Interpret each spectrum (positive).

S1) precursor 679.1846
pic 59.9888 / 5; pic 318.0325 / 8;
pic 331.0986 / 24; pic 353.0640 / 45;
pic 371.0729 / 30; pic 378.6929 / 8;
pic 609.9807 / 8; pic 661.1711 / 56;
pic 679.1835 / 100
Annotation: C29H36NaO17+; most likely C29H36O17 as [M+Na]+. No structure assigned. Elutes at 2.6 min.

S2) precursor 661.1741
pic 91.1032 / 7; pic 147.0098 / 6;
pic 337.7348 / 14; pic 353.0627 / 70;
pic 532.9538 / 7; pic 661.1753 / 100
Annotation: C29H34NaO16+; most likely C29H34O16 as [M+Na]+. No structure assigned. Elutes at 2.6 min.
Assigned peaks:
  661.1753 C29H34NaO16+ precursor
  353.0627 C17H14NaO7+
Structure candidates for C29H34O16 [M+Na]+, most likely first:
  tricin 7-O-neohesperidoside, COc1cc(-c2cc(=O)c3c(O)cc(OC4OC(CO)C(O)C(O)C4OC4OC(C)C(O)C(O)C4O)cc3o2)cc(OC)c1O 0.30
  COc1cc(-c2cc(=O)c3c(O)cc(OC4OC(CO)C(OC5OC(C)C(O)C(O)C5O)C(O)C4O)cc3o2)cc(OC)c1O 0.09
  Tricin 7-rutinoside, COc1cc(-c2cc(=O)c3c(O)cc(OC4OC(COC5OC(C)C(O)C(O)C5O)C(O)C(O)C4O)cc3o2)cc(OC)c1O 0.08
  COc1c(O)ccc(-c2cc(=O)c3c(O)cc(OC4OC(CO)C(O)C(O)C4OC4OC(C)C(O)C(O)C4O)cc3o2)c1OC 0.03
  COc1cc(-c2cc(=O)c3c(O)cc(OC4OC(C(O)C5OC(C)C(O)C(O)C5O)C(O)C(O)C4O)cc3o2)cc(OC)c1O 0.03
  something else 0.47

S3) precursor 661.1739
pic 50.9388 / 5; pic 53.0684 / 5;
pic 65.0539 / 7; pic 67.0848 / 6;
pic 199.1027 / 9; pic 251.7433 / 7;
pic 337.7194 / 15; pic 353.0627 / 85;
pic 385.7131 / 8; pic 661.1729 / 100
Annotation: Best ion formula, uncertain: C29H34NaO16+. Elutes at 2.8 min.
Assigned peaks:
  661.1729 C29H34NaO16+ precursor
  353.0627 C17H14NaO7+
Structure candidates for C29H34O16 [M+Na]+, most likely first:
  tricin 7-O-neohesperidoside, COc1cc(-c2cc(=O)c3c(O)cc(OC4OC(CO)C(O)C(O)C4OC4OC(C)C(O)C(O)C4O)cc3o2)cc(OC)c1O 0.17
  COc1cc(-c2cc(=O)c3c(O)cc(OC4OC(CO)C(OC5OC(C)C(O)C(O)C5O)C(O)C4O)cc3o2)cc(OC)c1O 0.09
  Tricin 7-rutinoside, COc1cc(-c2cc(=O)c3c(O)cc(OC4OC(COC5OC(C)C(O)C(O)C5O)C(O)C(O)C4O)cc3o2)cc(OC)c1O 0.08
  COc1c(O)ccc(-c2cc(=O)c3c(O)cc(OC4OC(CO)C(O)C(O)C4OC4OC(C)C(O)C(O)C4O)cc3o2)c1OC 0.03
  COc1cc(-c2cc(=O)c3c(O)cc(OC4OC(C(O)C5OC(C)C(O)C(O)C5O)C(O)C(O)C4O)cc3o2)cc(OC)c1O 0.03
  something else 0.60

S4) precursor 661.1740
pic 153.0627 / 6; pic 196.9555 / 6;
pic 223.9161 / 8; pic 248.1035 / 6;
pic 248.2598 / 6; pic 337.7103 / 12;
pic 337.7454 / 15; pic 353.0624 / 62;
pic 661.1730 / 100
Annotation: Best ion formula, uncertain: C29H34NaO16+. A better scan would help confirm this. Elutes at 2.8 min.
Assigned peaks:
  661.1730 C29H34NaO16+ precursor
  353.0624 C17H14NaO7+
Structure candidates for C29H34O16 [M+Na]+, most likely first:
  tricin 7-O-neohesperidoside, COc1cc(-c2cc(=O)c3c(O)cc(OC4OC(CO)C(O)C(O)C4OC4OC(C)C(O)C(O)C4O)cc3o2)cc(OC)c1O 0.12
  Tricin 7-rutinoside, COc1cc(-c2cc(=O)c3c(O)cc(OC4OC(COC5OC(C)C(O)C(O)C5O)C(O)C(O)C4O)cc3o2)cc(OC)c1O 0.05
  COc1cc(-c2cc(=O)c3c(O)cc(OC4OC(CO)C(OC5OC(C)C(O)C(O)C5O)C(O)C4O)cc3o2)cc(OC)c1O 0.05
  something else 0.78

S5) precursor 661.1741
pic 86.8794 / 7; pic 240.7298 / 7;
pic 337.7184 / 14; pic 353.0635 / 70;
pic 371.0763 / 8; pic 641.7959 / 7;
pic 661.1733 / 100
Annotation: Best ion formula, uncertain: C29H34NaO16+. A better scan would help confirm this. Elutes at 2.9 min.
Assigned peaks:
  661.1733 C29H34NaO16+ precursor
  371.0763 C19H15O8+
  353.0635 C17H14NaO7+
Structure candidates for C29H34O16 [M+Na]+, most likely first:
  tricin 7-O-neohesperidoside, COc1cc(-c2cc(=O)c3c(O)cc(OC4OC(CO)C(O)C(O)C4OC4OC(C)C(O)C(O)C4O)cc3o2)cc(OC)c1O 0.12
  COc1cc(-c2cc(=O)c3c(O)cc(OC4OC(CO)C(OC5OC(C)C(O)C(O)C5O)C(O)C4O)cc3o2)cc(OC)c1O 0.04
  Tricin 7-rutinoside, COc1cc(-c2cc(=O)c3c(O)cc(OC4OC(COC5OC(C)C(O)C(O)C5O)C(O)C(O)C4O)cc3o2)cc(OC)c1O 0.04
  something else 0.80

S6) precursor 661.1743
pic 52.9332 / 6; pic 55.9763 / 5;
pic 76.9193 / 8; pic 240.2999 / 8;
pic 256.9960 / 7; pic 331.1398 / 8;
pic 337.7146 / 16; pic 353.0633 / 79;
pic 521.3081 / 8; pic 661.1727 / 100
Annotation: Best ion formula, uncertain: C29H34NaO16+. Elutes at 2.9 min.
Assigned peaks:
  661.1727 C29H34NaO16+ precursor
  353.0633 C17H14NaO7+
  331.1398 C15H23O8+
Structure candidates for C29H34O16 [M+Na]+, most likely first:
  tricin 7-O-neohesperidoside, COc1cc(-c2cc(=O)c3c(O)cc(OC4OC(CO)C(O)C(O)C4OC4OC(C)C(O)C(O)C4O)cc3o2)cc(OC)c1O 0.17
  COc1cc(-c2cc(=O)c3c(O)cc(OC4OC(CO)C(OC5OC(C)C(O)C(O)C5O)C(O)C4O)cc3o2)cc(OC)c1O 0.06
  Tricin 7-rutinoside, COc1cc(-c2cc(=O)c3c(O)cc(OC4OC(COC5OC(C)C(O)C(O)C5O)C(O)C(O)C4O)cc3o2)cc(OC)c1O 0.05
  something else 0.72

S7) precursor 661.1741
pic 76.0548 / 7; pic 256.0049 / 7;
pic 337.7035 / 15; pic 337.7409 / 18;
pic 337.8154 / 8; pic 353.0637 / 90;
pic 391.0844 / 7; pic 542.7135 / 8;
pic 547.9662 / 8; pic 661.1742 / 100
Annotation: Best ion formula, uncertain: C29H34NaO16+. A better scan would help confirm this. Elutes at 2.9 min.
Assigned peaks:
  661.1742 C29H34NaO16+ precursor
  391.0844 C13H20NaO12+
  353.0637 C17H14NaO7+
Structure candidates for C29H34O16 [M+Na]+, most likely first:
  tricin 7-O-neohesperidoside, COc1cc(-c2cc(=O)c3c(O)cc(OC4OC(CO)C(O)C(O)C4OC4OC(C)C(O)C(O)C4O)cc3o2)cc(OC)c1O 0.12
  COc1cc(-c2cc(=O)c3c(O)cc(OC4OC(CO)C(OC5OC(C)C(O)C(O)C5O)C(O)C4O)cc3o2)cc(OC)c1O 0.04
  Tricin 7-rutinoside, COc1cc(-c2cc(=O)c3c(O)cc(OC4OC(COC5OC(C)C(O)C(O)C5O)C(O)C(O)C4O)cc3o2)cc(OC)c1O 0.04
  something else 0.80

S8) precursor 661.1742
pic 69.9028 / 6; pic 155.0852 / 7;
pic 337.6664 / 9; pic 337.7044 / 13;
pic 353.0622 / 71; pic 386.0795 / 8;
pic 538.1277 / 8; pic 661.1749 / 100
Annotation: Best ion formula, uncertain: C29H34NaO16+. Elutes at 2.9 min.

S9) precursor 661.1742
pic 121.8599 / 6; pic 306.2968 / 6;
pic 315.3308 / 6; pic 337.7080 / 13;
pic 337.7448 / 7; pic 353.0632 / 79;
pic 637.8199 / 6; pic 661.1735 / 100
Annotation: Best ion formula, uncertain: C29H34NaO16+. A better scan would help confirm this. Elutes at 2.9 min.
Assigned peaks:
  661.1735 C29H34NaO16+ precursor
  353.0632 C17H14NaO7+
Structure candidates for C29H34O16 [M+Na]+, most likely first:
  tricin 7-O-neohesperidoside, COc1cc(-c2cc(=O)c3c(O)cc(OC4OC(CO)C(O)C(O)C4OC4OC(C)C(O)C(O)C4O)cc3o2)cc(OC)c1O 0.12
  COc1cc(-c2cc(=O)c3c(O)cc(OC4OC(CO)C(OC5OC(C)C(O)C(O)C5O)C(O)C4O)cc3o2)cc(OC)c1O 0.04
  Tricin 7-rutinoside, COc1cc(-c2cc(=O)c3c(O)cc(OC4OC(COC5OC(C)C(O)C(O)C5O)C(O)C(O)C4O)cc3o2)cc(OC)c1O 0.04
  something else 0.80

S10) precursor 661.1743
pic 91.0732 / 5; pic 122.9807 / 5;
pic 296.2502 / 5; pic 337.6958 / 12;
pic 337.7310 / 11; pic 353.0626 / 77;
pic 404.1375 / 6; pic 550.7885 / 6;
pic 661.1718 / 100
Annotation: Best ion formula, uncertain: C29H34NaO16+. Elutes at 3.0 min.
Assigned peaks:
  661.1718 C29H34NaO16+ precursor
  353.0626 C17H14NaO7+
Structure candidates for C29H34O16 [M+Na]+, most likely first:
  tricin 7-O-neohesperidoside, COc1cc(-c2cc(=O)c3c(O)cc(OC4OC(CO)C(O)C(O)C4OC4OC(C)C(O)C(O)C4O)cc3o2)cc(OC)c1O 0.17
  COc1cc(-c2cc(=O)c3c(O)cc(OC4OC(CO)C(OC5OC(C)C(O)C(O)C5O)C(O)C4O)cc3o2)cc(OC)c1O 0.05
  Tricin 7-rutinoside, COc1cc(-c2cc(=O)c3c(O)cc(OC4OC(COC5OC(C)C(O)C(O)C5O)C(O)C(O)C4O)cc3o2)cc(OC)c1O 0.05
  something else 0.73

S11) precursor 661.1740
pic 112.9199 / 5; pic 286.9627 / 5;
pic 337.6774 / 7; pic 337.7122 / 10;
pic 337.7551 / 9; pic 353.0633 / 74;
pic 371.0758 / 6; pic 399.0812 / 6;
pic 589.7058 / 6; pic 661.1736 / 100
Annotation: Best ion formula, uncertain: C29H34NaO16+. A better scan would help confirm this. Elutes at 3.0 min.
Assigned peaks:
  661.1736 C29H34NaO16+ precursor
  371.0758 C19H15O8+
  353.0633 C17H14NaO7+
Structure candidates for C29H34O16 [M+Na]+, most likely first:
  tricin 7-O-neohesperidoside, COc1cc(-c2cc(=O)c3c(O)cc(OC4OC(CO)C(O)C(O)C4OC4OC(C)C(O)C(O)C4O)cc3o2)cc(OC)c1O 0.12
  COc1cc(-c2cc(=O)c3c(O)cc(OC4OC(CO)C(OC5OC(C)C(O)C(O)C5O)C(O)C4O)cc3o2)cc(OC)c1O 0.04
  Tricin 7-rutinoside, COc1cc(-c2cc(=O)c3c(O)cc(OC4OC(COC5OC(C)C(O)C(O)C5O)C(O)C(O)C4O)cc3o2)cc(OC)c1O 0.04
  something else 0.80

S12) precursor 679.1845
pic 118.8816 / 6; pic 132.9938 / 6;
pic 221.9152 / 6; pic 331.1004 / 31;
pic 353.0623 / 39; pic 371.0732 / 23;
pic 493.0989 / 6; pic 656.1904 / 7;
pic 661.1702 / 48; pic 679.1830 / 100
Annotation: Best ion formula, uncertain: C29H36NaO17+. This ion alone may not settle the call. Elutes at 3.0 min.

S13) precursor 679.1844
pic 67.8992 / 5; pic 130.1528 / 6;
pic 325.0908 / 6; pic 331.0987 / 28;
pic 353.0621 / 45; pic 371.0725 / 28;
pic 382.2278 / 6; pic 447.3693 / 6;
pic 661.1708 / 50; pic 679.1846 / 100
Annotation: C29H36NaO17+; most likely C29H36O17 as [M+Na]+. No structure assigned. Elutes at 3.0 min.

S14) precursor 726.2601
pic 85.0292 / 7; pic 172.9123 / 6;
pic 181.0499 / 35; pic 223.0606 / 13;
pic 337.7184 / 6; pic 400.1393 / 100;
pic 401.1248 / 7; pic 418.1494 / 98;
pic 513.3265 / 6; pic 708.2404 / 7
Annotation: C33H44NO17+; most likely C33H43NO17 as [M+H]+. No structure assigned. Elutes at 3.2 min.
Assigned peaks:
  418.1494 C21H24NO8+
  401.1248 C21H21O8+
  400.1393 C21H22NO7+
  223.0606 C11H11O5+
  181.0499 C9H9O4+
  85.0292 C4H5O2+

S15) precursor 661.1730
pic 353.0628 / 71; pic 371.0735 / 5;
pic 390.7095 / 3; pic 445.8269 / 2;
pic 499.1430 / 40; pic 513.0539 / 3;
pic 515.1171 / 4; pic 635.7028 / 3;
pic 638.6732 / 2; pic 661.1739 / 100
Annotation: [M+Na]+ of C29H34O16; probably tricin 7-O-neohesperidoside, COc1cc(-c2cc(=O)c3c(O)cc(OC4OC(CO)C(O)C(O)C4OC4OC(C)C(O)C(O)C4O)cc3o2)cc(OC)c1O or a near isomer. Elutes at 3.2 min.
Assigned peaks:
  661.1739 C29H34NaO16+ precursor
  515.1171 C23H24NaO12+
  499.1430 C20H28NaO13+
  371.0735 C17H16NaO8+
  353.0628 C17H14NaO7+
Structure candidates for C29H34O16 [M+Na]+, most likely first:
  tricin 7-O-neohesperidoside, COc1cc(-c2cc(=O)c3c(O)cc(OC4OC(CO)C(O)C(O)C4OC4OC(C)C(O)C(O)C4O)cc3o2)cc(OC)c1O 0.07
  Tricin 7-rutinoside, COc1cc(-c2cc(=O)c3c(O)cc(OC4OC(COC5OC(C)C(O)C(O)C5O)C(O)C(O)C4O)cc3o2)cc(OC)c1O 0.03
  something else 0.90

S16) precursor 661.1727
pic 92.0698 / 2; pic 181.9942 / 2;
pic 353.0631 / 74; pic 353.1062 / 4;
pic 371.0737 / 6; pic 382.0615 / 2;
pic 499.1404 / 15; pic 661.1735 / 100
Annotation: [M+Na]+ of C29H34O16; probably tricin 7-O-neohesperidoside, COc1cc(-c2cc(=O)c3c(O)cc(OC4OC(CO)C(O)C(O)C4OC4OC(C)C(O)C(O)C4O)cc3o2)cc(OC)c1O or a near isomer. Elutes at 3.2 min.
Assigned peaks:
  661.1735 C29H34NaO16+ precursor
  371.0737 C17H16NaO8+
  353.1062 C11H22NaO11+
  353.0631 C17H14NaO7+
Structure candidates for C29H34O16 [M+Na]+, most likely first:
  tricin 7-O-neohesperidoside, COc1cc(-c2cc(=O)c3c(O)cc(OC4OC(CO)C(O)C(O)C4OC4OC(C)C(O)C(O)C4O)cc3o2)cc(OC)c1O 0.07
  Tricin 7-rutinoside, COc1cc(-c2cc(=O)c3c(O)cc(OC4OC(COC5OC(C)C(O)C(O)C5O)C(O)C(O)C4O)cc3o2)cc(OC)c1O 0.03
  something else 0.90

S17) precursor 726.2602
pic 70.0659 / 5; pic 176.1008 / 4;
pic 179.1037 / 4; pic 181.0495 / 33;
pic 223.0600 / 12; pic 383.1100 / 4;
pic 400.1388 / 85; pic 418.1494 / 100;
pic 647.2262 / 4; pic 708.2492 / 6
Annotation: C33H44NO17+; most likely C33H43NO17 as [M+H]+. No structure assigned. Elutes at 3.2 min.
Assigned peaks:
  708.2492 C33H42NO16+ (loss of H2O)
  418.1494 C21H24NO8+
  400.1388 C21H22NO7+
  223.0600 C11H11O5+
  181.0495 C9H9O4+
  70.0659 C4H8N+

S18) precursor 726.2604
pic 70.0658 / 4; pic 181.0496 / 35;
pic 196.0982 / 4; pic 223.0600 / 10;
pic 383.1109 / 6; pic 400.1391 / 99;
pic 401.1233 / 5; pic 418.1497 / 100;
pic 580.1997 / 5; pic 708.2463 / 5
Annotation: C33H44NO17+; most likely C33H43NO17 as [M+H]+. No structure assigned. Elutes at 3.2 min.
Assigned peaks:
  418.1497 C21H24NO8+
  401.1233 C21H21O8+
  400.1391 C21H22NO7+
  223.0600 C11H11O5+
  181.0496 C9H9O4+
  70.0658 C4H8N+

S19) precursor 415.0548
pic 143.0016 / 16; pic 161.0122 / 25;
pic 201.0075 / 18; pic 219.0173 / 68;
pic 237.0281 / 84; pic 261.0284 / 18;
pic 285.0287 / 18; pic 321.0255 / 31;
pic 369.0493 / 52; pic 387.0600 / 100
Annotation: Likely metal adduct ion. Elutes at 3.2 min.

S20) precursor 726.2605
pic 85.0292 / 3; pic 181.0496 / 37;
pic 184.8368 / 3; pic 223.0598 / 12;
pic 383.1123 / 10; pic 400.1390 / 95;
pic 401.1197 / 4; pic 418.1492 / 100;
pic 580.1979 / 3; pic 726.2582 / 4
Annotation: C33H44NO17+; most likely C33H43NO17 as [M+H]+. No structure assigned. Elutes at 3.3 min.
Assigned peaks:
  726.2582 C33H44NO17+ precursor
  418.1492 C21H24NO8+
  400.1390 C21H22NO7+
  383.1123 C21H19O7+
  223.0598 C11H11O5+
  181.0496 C9H9O4+

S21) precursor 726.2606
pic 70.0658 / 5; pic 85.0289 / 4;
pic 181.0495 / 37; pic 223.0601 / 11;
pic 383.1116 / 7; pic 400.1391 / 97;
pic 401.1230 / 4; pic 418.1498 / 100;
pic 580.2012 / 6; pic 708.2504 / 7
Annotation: C33H44NO17+; most likely C33H43NO17 as [M+H]+. No structure assigned. Elutes at 3.3 min.
Assigned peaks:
  708.2504 C33H42NO16+ (loss of H2O)
  418.1498 C21H24NO8+
  401.1230 C21H21O8+
  400.1391 C21H22NO7+
  223.0601 C11H11O5+
  181.0495 C9H9O4+
  70.0658 C4H8N+

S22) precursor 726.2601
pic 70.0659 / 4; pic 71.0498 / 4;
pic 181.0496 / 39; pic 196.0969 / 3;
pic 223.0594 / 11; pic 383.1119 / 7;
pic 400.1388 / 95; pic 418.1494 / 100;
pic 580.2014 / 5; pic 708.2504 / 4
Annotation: C33H44NO17+; most likely C33H43NO17 as [M+H]+. No structure assigned. Elutes at 3.3 min.
Assigned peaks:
  418.1494 C21H24NO8+
  400.1388 C21H22NO7+
  383.1119 C21H19O7+
  181.0496 C9H9O4+

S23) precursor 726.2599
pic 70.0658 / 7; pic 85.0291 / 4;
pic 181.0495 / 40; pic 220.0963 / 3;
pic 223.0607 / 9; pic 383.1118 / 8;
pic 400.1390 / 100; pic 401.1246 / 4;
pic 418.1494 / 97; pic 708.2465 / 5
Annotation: C33H44NO17+; most likely C33H43NO17 as [M+H]+. No structure assigned. Elutes at 3.3 min.
Assigned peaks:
  418.1494 C21H24NO8+
  400.1390 C21H22NO7+
  383.1118 C21H19O7+
  223.0607 C11H11O5+
  181.0495 C9H9O4+
  70.0658 C4H8N+

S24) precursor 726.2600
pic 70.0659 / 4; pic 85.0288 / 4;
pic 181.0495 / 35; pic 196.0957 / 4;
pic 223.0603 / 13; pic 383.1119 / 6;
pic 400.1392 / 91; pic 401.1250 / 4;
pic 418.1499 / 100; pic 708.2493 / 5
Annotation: C33H44NO17+; most likely C33H43NO17 as [M+H]+. No structure assigned. Elutes at 3.3 min.
Assigned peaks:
  708.2493 C33H42NO16+ (loss of H2O)
  418.1499 C21H24NO8+
  401.1250 C21H21O8+
  400.1392 C21H22NO7+
  383.1119 C21H19O7+
  223.0603 C11H11O5+
  181.0495 C9H9O4+
  85.0288 C4H5O2+
  70.0659 C4H8N+

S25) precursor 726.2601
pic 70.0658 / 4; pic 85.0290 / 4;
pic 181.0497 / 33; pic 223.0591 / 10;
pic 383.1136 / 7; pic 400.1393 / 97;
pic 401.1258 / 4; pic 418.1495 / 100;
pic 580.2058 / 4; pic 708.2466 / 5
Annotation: C33H44NO17+; most likely C33H43NO17 as [M+H]+. No structure assigned. Elutes at 3.4 min.
Assigned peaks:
  418.1495 C21H24NO8+
  400.1393 C21H22NO7+
  383.1136 C21H19O7+
  181.0497 C9H9O4+
  85.0290 C4H5O2+
  70.0658 C4H8N+

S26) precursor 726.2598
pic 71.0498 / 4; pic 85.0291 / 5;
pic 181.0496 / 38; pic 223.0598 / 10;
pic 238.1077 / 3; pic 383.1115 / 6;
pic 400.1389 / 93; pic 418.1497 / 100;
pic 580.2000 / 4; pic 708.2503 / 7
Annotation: C33H44NO17+; most likely C33H43NO17 as [M+H]+. No structure assigned. Elutes at 3.4 min.
Assigned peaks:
  708.2503 C33H42NO16+ (loss of H2O)
  418.1497 C21H24NO8+
  400.1389 C21H22NO7+
  223.0598 C11H11O5+
  181.0496 C9H9O4+
  85.0291 C4H5O2+

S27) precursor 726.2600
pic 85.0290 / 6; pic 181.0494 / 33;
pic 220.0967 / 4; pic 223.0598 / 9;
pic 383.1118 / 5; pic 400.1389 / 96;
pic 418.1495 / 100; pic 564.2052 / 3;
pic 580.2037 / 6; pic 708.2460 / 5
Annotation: C33H44NO17+; most likely C33H43NO17 as [M+H]+. No structure assigned. Elutes at 3.4 min.
Assigned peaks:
  580.2037 C27H34NO13+
  418.1495 C21H24NO8+
  400.1389 C21H22NO7+
  383.1118 C21H19O7+
  223.0598 C11H11O5+
  181.0494 C9H9O4+
  85.0290 C4H5O2+

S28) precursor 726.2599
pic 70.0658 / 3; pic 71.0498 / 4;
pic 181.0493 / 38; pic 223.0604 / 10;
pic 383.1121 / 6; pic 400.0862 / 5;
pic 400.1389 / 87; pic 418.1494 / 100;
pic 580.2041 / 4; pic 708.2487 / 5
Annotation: C33H44NO17+; most likely C33H43NO17 as [M+H]+. No structure assigned. Elutes at 3.4 min.
Assigned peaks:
  708.2487 C33H42NO16+ (loss of H2O)
  580.2041 C27H34NO13+
  418.1494 C21H24NO8+
  400.1389 C21H22NO7+
  383.1121 C21H19O7+
  223.0604 C11H11O5+
  181.0493 C9H9O4+

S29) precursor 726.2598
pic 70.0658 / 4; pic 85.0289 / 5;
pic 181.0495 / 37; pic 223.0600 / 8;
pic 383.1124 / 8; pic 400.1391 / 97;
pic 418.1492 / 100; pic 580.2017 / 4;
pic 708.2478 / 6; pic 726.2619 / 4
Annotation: C33H44NO17+; most likely C33H43NO17 as [M+H]+. No structure assigned. Elutes at 3.5 min.
Assigned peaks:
  726.2619 C33H44NO17+ precursor
  418.1492 C21H24NO8+
  400.1391 C21H22NO7+
  383.1124 C21H19O7+
  223.0600 C11H11O5+
  181.0495 C9H9O4+
  85.0289 C4H5O2+
  70.0658 C4H8N+

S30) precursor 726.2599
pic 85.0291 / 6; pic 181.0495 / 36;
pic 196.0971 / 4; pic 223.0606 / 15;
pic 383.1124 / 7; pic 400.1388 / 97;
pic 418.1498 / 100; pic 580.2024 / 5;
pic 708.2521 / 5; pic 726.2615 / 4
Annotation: C33H44NO17+; most likely C33H43NO17 as [M+H]+. No structure assigned. Elutes at 3.5 min.
Assigned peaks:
  726.2615 C33H44NO17+ precursor
  708.2521 C33H42NO16+ (loss of H2O)
  580.2024 C27H34NO13+
  418.1498 C21H24NO8+
  400.1388 C21H22NO7+
  383.1124 C21H19O7+
  223.0606 C11H11O5+
  181.0495 C9H9O4+
  85.0291 C4H5O2+

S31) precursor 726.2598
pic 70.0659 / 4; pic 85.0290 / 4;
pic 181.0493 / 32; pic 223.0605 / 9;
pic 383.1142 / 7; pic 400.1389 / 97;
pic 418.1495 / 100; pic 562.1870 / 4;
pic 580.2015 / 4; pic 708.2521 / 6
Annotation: C33H44NO17+; most likely C33H43NO17 as [M+H]+. No structure assigned. Elutes at 3.5 min.
Assigned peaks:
  708.2521 C33H42NO16+ (loss of H2O)
  418.1495 C21H24NO8+
  400.1389 C21H22NO7+
  383.1142 C21H19O7+
  223.0605 C11H11O5+
  181.0493 C9H9O4+
  85.0290 C4H5O2+

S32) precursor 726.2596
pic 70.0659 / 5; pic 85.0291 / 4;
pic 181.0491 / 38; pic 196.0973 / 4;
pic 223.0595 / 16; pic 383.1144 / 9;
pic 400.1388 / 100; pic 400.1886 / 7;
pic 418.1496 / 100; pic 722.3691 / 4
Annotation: C33H44NO17+; most likely C33H43NO17 as [M+H]+. No structure assigned. Elutes at 3.5 min.
Assigned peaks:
  418.1496 C21H24NO8+
  400.1388 C21H22NO7+
  383.1144 C21H19O7+
  181.0491 C9H9O4+
  85.0291 C4H5O2+
  70.0659 C4H8N+

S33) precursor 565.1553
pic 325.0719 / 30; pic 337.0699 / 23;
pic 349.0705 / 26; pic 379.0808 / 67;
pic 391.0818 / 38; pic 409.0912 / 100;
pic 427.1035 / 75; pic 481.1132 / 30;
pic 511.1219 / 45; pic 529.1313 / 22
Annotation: Composition C26H29O14+; not identified further. Elutes at 3.6 min.

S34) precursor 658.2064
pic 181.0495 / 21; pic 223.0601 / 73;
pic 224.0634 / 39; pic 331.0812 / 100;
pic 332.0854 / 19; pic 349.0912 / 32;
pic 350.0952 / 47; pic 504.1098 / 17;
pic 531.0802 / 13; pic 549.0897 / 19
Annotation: C29H37O17+; most likely C29H36O17 as [M+H]+. No structure assigned. What was isolated is the M+1 isotope of that ion. Elutes at 3.7 min.

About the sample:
Sample origin: Goeppertia ornata
Acquired on: Orbitrap Fusion
Setting: botanical garden, adult live plants
Material: leaf
Study: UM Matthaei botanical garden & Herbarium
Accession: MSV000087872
